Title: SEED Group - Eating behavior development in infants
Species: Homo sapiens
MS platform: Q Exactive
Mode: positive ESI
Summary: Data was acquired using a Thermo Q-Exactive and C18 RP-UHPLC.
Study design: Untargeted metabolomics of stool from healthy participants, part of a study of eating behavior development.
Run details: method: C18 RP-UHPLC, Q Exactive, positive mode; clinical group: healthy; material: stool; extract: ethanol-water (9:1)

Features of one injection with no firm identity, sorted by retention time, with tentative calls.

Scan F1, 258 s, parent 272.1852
msms = [(236.165, 100, "C14H22NO2+ (loss of 2 H2O)"), (62.060, 95, "C2H8NO+"), (254.175, 58, "C14H24NO3+ (loss of H2O)"), (193.122, 32, "C12H17O2+ (loss of C2H9NO2)"), (133.101, 29), (147.117, 27, "C11H15+ (loss of C3H11NO4)"), (272.185, 18, "C14H26NO4+ precursor"), (175.112, 17, "C12H15O+ (loss of C2H11NO3)"), (240.119, 16), (81.070, 16, "C6H9+ (loss of C8H17NO4)"), (151.112, 15, "C10H15O+ (loss of C4H11NO3)"), (93.070, 14, "C7H9+ (loss of C7H17NO4)"), (165.128, 14, "C11H17O+ (loss of C3H9NO3)"), (208.170, 12, "C13H22NO+ (loss of CH2O2 + H2O)"), (105.070, 11, "C8H9+ (loss of C6H17NO4)"), (222.110, 11), (95.086, 11, "C7H11+ (loss of C7H15NO4)"), (69.070, 11, "C5H9+"), (249.124, 10), (107.086, 10, "C8H11+ (loss of C6H15NO4)"), (67.055, 10, "C5H7+"), (223.117, 9), (237.168, 8), (109.065, 8, "C7H9O+ (loss of C7H17NO3)"), (83.086, 8, "C6H11+ (loss of C8H15NO4)"), (232.122, 8), (241.127, 8), (149.132, 8, "C11H17+ (loss of C3H9NO4)"), (72.045, 7, "C3H6NO+"), (213.104, 7), (109.101, 7, "C8H13+ (loss of C6H13NO4)"), (250.133, 7), (218.154, 7, "C14H20NO+ (loss of 3 H2O)"), (91.054, 7, "C7H7+ (loss of C7H19NO4)"), (56.965, 7), (137.060, 6, "C8H9O2+ (loss of C6H17NO2)")]
Interpretation: A weak lead: NAE 12:2;O2, C14H25NO4, [M+H]+.

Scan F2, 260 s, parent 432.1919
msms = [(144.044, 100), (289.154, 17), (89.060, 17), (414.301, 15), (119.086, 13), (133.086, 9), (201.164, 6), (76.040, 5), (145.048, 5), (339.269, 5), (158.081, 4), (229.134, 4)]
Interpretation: Tentative formulas, best first: C25H26N3O4+, score 0.64. If right, neutral C25H25N3O4, [M+H]+. Assuming C25H26N3O4+: fragment formulas: 289.154 C16H21N2O3+, 229.134 C14H17N2O+, 201.164 C15H21+, 158.081 C7H12NO3+, 144.044 C9H6NO+, 119.086 C9H11+, 76.040 C2H6NO2+.

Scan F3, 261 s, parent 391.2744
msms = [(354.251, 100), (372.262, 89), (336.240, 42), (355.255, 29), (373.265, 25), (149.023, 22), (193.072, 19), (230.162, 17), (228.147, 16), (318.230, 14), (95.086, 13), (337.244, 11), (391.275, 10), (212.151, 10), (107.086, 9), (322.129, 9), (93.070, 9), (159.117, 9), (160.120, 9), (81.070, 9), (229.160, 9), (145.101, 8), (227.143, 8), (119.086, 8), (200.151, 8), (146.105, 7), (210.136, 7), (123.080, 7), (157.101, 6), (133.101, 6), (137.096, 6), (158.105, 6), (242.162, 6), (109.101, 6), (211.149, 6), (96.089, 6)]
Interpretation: Low-mass fragments fit 159.117 C12H15+, 157.101 C12H13+, 145.101 C11H13+, 137.096 C9H13O+, 123.080 C8H11O+, 119.086 C9H11+, 109.101 C8H13+, 107.086 C8H11+, 95.086 C7H11+, 93.070 C7H9+, 81.070 C6H9+.

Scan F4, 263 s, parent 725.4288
msms = [(89.060, 100, "C4H9O2+"), (725.430, 76, "C33H66NaO15+ precursor"), (133.086, 43), (87.044, 41, "C4H7O2+"), (81.070, 19, "C6H9+"), (79.054, 16, "C6H7+"), (81.034, 16, "C5H5O+"), (73.029, 15, "C3H5O2+"), (137.059, 10, "C8H9O2+"), (119.085, 9, "C9H11+"), (83.049, 8, "C5H7O+"), (177.112, 8, "C8H17O4+"), (95.085, 8, "C7H11+"), (320.182, 7), (93.070, 7, "C7H9+"), (113.060, 7, "C6H9O2+"), (86.096, 7), (447.351, 7), (55.055, 6, "C4H7+"), (67.055, 6, "C5H7+"), (90.063, 6), (107.085, 5, "C8H11+"), (95.049, 5, "C6H7O+"), (70.065, 5), (145.102, 5, "C11H13+"), (73.065, 5, "C4H9O+"), (123.080, 5, "C8H11O+"), (117.070, 5, "C9H9+"), (477.889, 5), (179.986, 5), (153.040, 5, "C4H9O6+"), (409.877, 5), (428.909, 5), (121.101, 4, "C9H13+"), (105.070, 4, "C8H9+")]
Interpretation: Likely formula C33H66O15 ([M+Na]+, ion C33H66NaO15+). This ion alone may not settle the call.

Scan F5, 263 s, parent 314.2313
msms = [(255.159, 100, "C14H23O4+ (loss of C3H9N)"), (314.232, 90, "C17H32NO4+ precursor"), (157.050, 33, "C7H9O4+ (loss of C10H23N)"), (147.117, 32, "C11H15+ (loss of C6H17NO4)"), (60.081, 14, "C3H10N+"), (193.122, 14), (237.148, 11, "C14H21O3+ (loss of C3H11NO)"), (209.154, 11, "C13H21O2+ (loss of C4H11NO2)"), (95.086, 11, "C7H11+"), (69.070, 11, "C5H9+"), (145.049, 10, "C6H9O4+ (loss of C11H23N)"), (81.070, 9, "C6H9+"), (143.034, 9, "C6H7O4+ (loss of C11H25N)"), (141.055, 8, "C7H9O3+ (loss of C10H23NO)"), (93.070, 7, "C7H9+"), (121.101, 7, "C9H13+ (loss of C8H19NO4)"), (256.162, 7), (277.216, 6), (133.101, 6), (107.085, 5, "C8H11+"), (99.044, 5, "C5H7O2+"), (67.055, 5, "C5H7+"), (165.127, 5, "C11H17O+ (loss of C6H15NO3)"), (211.133, 5, "C12H19O3+ (loss of C5H13NO)"), (105.070, 5, "C8H9+"), (175.112, 4), (149.133, 4, "C11H17+ (loss of C6H15NO4)"), (129.055, 4, "C6H9O3+ (loss of C11H23NO)")]
Interpretation: Ion formula probably C17H32NO4+.

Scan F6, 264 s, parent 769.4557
msms = [(89.060, 100, "C4H9O2+"), (769.458, 69, "C35H70NaO16+ precursor"), (133.086, 56), (81.034, 37, "C5H5O+"), (87.044, 32, "C4H7O2+"), (81.070, 26, "C6H9+"), (83.049, 26, "C5H7O+"), (73.029, 22, "C3H5O2+"), (95.085, 18, "C7H11+"), (79.055, 18, "C6H7+"), (105.070, 16, "C8H9+"), (97.065, 11, "C6H9O+"), (107.049, 10, "C7H7O+"), (131.085, 9, "C10H11+"), (93.070, 9, "C7H9+"), (95.049, 9, "C6H7O+"), (91.054, 8, "C7H7+"), (117.070, 8, "C9H9+"), (159.116, 8), (67.055, 8, "C5H7+"), (401.129, 7), (113.060, 7, "C6H9O2+"), (155.086, 7, "C12H11+"), (55.055, 6, "C4H7+"), (480.254, 6), (121.101, 6, "C9H13+"), (147.117, 6, "C11H15+"), (427.243, 6), (70.065, 6), (525.795, 6), (119.085, 6, "C9H11+"), (177.113, 5, "C8H17O4+"), (86.096, 5), (147.080, 5, "C10H11O+"), (322.651, 5), (107.086, 5, "C8H11+")]
Interpretation: Likely formula C35H70O16 ([M+Na]+, ion C35H70NaO16+). This ion alone may not settle the call.

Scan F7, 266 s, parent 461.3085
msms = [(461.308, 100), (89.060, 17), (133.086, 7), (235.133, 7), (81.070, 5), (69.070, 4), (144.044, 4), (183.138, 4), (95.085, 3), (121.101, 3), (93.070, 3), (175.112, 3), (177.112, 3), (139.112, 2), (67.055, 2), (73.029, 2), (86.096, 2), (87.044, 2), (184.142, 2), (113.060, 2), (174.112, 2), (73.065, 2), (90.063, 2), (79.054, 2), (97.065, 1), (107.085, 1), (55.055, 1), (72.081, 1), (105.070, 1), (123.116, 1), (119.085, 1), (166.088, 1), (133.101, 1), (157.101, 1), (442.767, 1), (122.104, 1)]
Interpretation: Low-mass fragments fit 174.112 C8H16NO3+, 157.101 C12H13+, 139.112 C9H15O+, 123.116 C9H15+, 121.101 C9H13+, 119.085 C9H11+, 113.060 C6H9O2+, 107.085 C8H11+, 105.070 C8H9+, 97.065 C6H9O+, 95.085 C7H11+, 93.070 C7H9+, 89.060 C4H9O2+, 87.044 C4H7O2+, 86.096 C5H12N+, 81.070 C6H9+, 79.054 C6H7+, 73.065 C4H9O+, 73.029 C3H5O2+, 72.081 C4H10N+, 69.070 C5H9+, 67.055 C5H7+, 55.055 C4H7+. Commonly read as 89.060 (polyethylene glycol unit), though other structures fit.

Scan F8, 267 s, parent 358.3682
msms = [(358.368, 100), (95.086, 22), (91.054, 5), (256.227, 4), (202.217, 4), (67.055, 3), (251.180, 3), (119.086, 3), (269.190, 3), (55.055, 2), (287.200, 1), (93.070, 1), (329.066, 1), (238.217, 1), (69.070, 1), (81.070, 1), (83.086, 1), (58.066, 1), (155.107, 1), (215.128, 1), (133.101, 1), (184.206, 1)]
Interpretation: Low-mass fragments fit 119.086 C9H11+, 95.086 C7H11+, 93.070 C7H9+, 91.054 C7H7+, 83.086 C6H11+, 81.070 C6H9+, 69.070 C5H9+, 67.055 C5H7+, 58.066 C3H8N+, 55.055 C4H7+. Commonly read as 91.054 (benzyl or tropylium), though other structures fit. Tentative formulas, best first: C22H48NO2+, score 0.37.

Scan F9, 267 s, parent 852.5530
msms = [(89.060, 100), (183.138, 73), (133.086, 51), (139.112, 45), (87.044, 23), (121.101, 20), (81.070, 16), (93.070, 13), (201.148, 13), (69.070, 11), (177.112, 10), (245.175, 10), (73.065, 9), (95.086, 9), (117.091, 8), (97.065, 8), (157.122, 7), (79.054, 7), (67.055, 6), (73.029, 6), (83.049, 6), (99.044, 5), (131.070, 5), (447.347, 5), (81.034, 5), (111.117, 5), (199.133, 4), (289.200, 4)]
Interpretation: Low-mass fragments fit 157.122 C9H17O2+, 139.112 C9H15O+, 121.101 C9H13+, 117.091 C6H13O2+, 97.065 C6H9O+, 95.086 C7H11+, 93.070 C7H9+, 89.060 C4H9O2+, 87.044 C4H7O2+, 83.049 C5H7O+, 81.070 C6H9+, 79.054 C6H7+, 73.065 C4H9O+, 73.029 C3H5O2+, 69.070 C5H9+, 67.055 C5H7+. Commonly read as 89.060 (polyethylene glycol unit), though other structures fit.

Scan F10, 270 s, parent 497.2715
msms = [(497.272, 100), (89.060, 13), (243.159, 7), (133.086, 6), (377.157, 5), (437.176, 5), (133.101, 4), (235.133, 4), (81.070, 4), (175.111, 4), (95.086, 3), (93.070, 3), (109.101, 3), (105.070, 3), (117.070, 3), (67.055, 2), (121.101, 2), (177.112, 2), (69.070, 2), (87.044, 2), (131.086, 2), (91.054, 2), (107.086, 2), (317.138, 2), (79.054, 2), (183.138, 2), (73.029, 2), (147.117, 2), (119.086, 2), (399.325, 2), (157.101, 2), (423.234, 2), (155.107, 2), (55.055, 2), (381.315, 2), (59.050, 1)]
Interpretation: Low-mass fragments fit 157.101 C12H13+, 147.117 C11H15+, 131.086 C10H11+, 121.101 C9H13+, 119.086 C9H11+, 117.070 C9H9+, 109.101 C8H13+, 107.086 C8H11+, 105.070 C8H9+, 95.086 C7H11+, 93.070 C7H9+, 91.054 C7H7+, 89.060 C4H9O2+, 87.044 C4H7O2+, 81.070 C6H9+, 79.054 C6H7+, 73.029 C3H5O2+, 69.070 C5H9+, 67.055 C5H7+, 59.050 C3H7O+, 55.055 C4H7+. Commonly read as 91.054 (benzyl or tropylium), 89.060 (polyethylene glycol unit), though other structures fit. Tentative formulas, best first: C24H42NaO9+, score 0.14.

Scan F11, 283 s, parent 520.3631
msms = [(130.086, 100, "C6H12NO2+"), (84.081, 31, "C5H10N+"), (102.091, 25, "C5H12NO+"), (89.060, 22), (133.086, 11), (112.076, 9, "C6H10NO+"), (81.070, 6, "C6H9+"), (183.138, 5, "C11H19O2+"), (520.365, 5, "C30H50NO6+ precursor"), (87.044, 5, "C4H7O2+"), (417.259, 4)]
Interpretation: Ion formula probably C30H50NO6+.

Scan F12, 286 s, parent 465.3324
msms = [(89.060, 100), (430.296, 77, "C26H40NO4+ (loss of H2O + NH3)"), (81.070, 66, "C6H9+"), (133.086, 48), (76.040, 39, "C2H6NO2+"), (337.253, 37, "C24H33O+ (loss of C2H12N2O4)"), (123.117, 26, "C9H15+"), (355.264, 25, "C24H35O2+ (loss of C2H10N2O3)"), (67.055, 24, "C5H7+"), (95.086, 18, "C7H11+"), (448.304, 17, "C26H42NO5+ (loss of NH3)"), (109.101, 17, "C8H13+"), (339.232, 17, "C23H31O2+ (loss of C3H14N2O3)"), (413.306, 17), (177.112, 16), (319.241, 16, "C24H31+ (loss of C2H14N2O5)"), (87.044, 15, "C4H7O2+"), (412.284, 15, "C26H38NO3+ (loss of 2 H2O + NH3)"), (227.201, 14, "C14H27O2+"), (159.117, 13, "C12H15+"), (74.060, 11, "C3H8NO+"), (121.101, 11, "C9H13+"), (143.107, 10, "C8H15O2+"), (69.070, 10, "C5H9+"), (357.242, 10, "C23H33O3+ (loss of C3H12N2O2)"), (107.085, 10, "C8H11+"), (147.117, 10, "C11H15+"), (73.029, 10, "C3H5O2+"), (395.296, 10), (171.138, 9, "C10H19O2+"), (145.102, 9, "C11H13+"), (119.086, 9, "C9H11+"), (105.070, 9, "C8H9+"), (133.065, 9, "C9H9O+"), (161.133, 9, "C12H17+"), (73.065, 9, "C4H9O+")]
Interpretation: Likely formula C26H41NO5 ([M+NH4]+, ion C26H45N2O5+). Class: Steroids and steroid derivatives. This scan alone may not settle the call.
Possible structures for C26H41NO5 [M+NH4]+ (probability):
7-oxo-glycolithocholate, CC(CCC(=O)NCC(=O)O)C1CCC2C3C(=O)CC4CC(O)CCC4(C)C3CCC12C, p=0.38
not listed, p=0.62

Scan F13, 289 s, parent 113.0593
msms = [(113.060, 100, "C6H9O2+ precursor"), (69.034, 73, "C4H5O+ (loss of C2H4O)"), (70.029, 10), (96.008, 6), (72.937, 4)]
Interpretation: Ion formula probably C6H9O2+. This spectrum alone may not be enough to confirm it.
Possible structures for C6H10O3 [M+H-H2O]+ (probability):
(Hydroxyethyl)methacrylate, C=C(C)C(=O)OCCO, p=0.50
not listed, p=0.50

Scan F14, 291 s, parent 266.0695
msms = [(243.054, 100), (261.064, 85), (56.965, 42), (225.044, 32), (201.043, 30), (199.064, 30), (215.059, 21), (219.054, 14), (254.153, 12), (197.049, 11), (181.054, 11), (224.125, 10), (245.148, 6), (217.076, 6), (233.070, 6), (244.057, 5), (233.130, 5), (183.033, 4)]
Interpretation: Reads as metal adduct ion.

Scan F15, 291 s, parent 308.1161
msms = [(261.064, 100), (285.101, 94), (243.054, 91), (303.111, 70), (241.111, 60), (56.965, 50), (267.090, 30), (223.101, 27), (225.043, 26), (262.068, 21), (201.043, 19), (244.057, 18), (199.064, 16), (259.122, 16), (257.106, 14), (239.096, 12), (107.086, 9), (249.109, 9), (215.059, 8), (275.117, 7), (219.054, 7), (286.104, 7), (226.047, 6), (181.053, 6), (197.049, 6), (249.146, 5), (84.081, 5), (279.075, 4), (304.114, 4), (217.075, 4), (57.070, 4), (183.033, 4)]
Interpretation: Reads as metal adduct ion.

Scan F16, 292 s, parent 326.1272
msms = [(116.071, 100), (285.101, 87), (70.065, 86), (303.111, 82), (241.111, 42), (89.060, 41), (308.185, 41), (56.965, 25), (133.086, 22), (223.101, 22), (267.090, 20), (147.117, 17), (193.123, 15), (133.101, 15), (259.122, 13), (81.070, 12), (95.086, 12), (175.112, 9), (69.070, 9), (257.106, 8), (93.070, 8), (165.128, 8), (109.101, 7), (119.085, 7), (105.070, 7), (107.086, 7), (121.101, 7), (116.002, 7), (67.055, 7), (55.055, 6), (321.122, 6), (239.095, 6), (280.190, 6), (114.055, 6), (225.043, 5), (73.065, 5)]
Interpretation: Low-mass fragments fit 165.128 C11H17O+, 147.117 C11H15+, 121.101 C9H13+, 119.085 C9H11+, 116.071 C5H10NO2+, 114.055 C5H8NO2+, 109.101 C8H13+, 107.086 C8H11+, 105.070 C8H9+, 95.086 C7H11+, 93.070 C7H9+, 89.060 C4H9O2+, 81.070 C6H9+, 73.065 C4H9O+, 70.065 C4H8N+, 69.070 C5H9+, 67.055 C5H7+, 55.055 C4H7+. Commonly read as 89.060 (polyethylene glycol unit), 70.065 (proline immonium), though other structures fit.
